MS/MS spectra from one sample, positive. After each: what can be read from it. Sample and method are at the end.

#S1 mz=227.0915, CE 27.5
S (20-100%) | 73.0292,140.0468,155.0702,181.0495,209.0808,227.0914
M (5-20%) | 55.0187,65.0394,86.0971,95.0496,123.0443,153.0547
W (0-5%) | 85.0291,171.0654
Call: Tentatively COc1cc(C(=O)CCO)cc(OC)c1O (C11H14O5, [M+H]+).
Assigned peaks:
  227.0914 precursor
  209.0808 C11H13O4+ (H2O lost)
  181.0495 C9H9O4+ (C2H6O lost)
  171.0654 C8H11O4+ (C3H4O lost)
  155.0702 C8H11O3+ (C3H4O2 lost)
  153.0547 C8H9O3+ (C3H6O2 lost)
  140.0468 C7H8O3+•
  123.0443 C7H7O2+
  95.0496 C6H7O+
  85.0291 C4H5O2+
  73.0292 C3H5O2+
  65.0394 C5H5+
  55.0187 C3H3O+
Chance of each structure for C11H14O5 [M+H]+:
  67% COc1cc(C(=O)CCO)cc(OC)c1O
  33% something else

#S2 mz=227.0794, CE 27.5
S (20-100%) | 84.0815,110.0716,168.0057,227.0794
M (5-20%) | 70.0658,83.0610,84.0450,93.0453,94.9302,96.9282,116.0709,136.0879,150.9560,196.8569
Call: Precursor loses C3H9N to 168.0057. By mass alone: 116.0709 C5H10NO2+, 110.0716 C5H8N3+, 93.0453 C5H5N2+, 84.0450 C4H6NO+, 83.0610 C4H7N2+, 70.0658 C4H8N+.

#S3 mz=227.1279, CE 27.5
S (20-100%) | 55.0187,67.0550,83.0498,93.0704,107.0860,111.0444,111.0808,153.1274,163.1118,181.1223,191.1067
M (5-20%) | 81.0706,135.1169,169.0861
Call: Likely formula C12H18O4 ([M+H]+, ion C12H19O4+).
Assigned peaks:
  191.1067 C12H15O2+ (2 H2O lost)
  181.1223 C11H17O2+ (CH2O2 lost)
  169.0861 C9H13O3+ (C3H6O lost)
  163.1118 C11H15O+ (CH2O2 + H2O lost)
  153.1274 C10H17O+ (C2H2O3 lost)
  135.1169 C10H15+ (C2H4O4 lost)
  111.0808 C7H11O+
  111.0444 C6H7O2+
  107.0860 C8H11+
  93.0704 C7H9+
  83.0498 C5H7O+
  81.0706 C6H9+
  67.0550 C5H7+
  55.0187 C3H3O+

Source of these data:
Study organism: Pinellia ternata
Instrument: Q Exactive
Dataset: Reference metabolome of Pinellia ternata, several tissues, redundant spectra removed
